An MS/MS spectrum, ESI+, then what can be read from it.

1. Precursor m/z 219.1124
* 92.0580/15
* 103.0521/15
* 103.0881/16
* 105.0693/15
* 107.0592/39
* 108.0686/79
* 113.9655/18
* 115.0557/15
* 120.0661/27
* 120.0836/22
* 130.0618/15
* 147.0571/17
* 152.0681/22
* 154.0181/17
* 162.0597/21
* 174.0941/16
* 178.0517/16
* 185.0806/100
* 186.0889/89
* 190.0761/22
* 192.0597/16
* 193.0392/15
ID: Fragments with one fitting formula: 103.0881 C4H11N2O+. Elutes at 1.1 min.

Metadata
Organism or sample type: Homo sapiens
Instrument: maXis
Study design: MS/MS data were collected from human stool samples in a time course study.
Method: maXis instrument, MS/MS
Material: stool
Project: Human Stool Study from Human Stool
Tags: Human, Time Course, Stool
Repository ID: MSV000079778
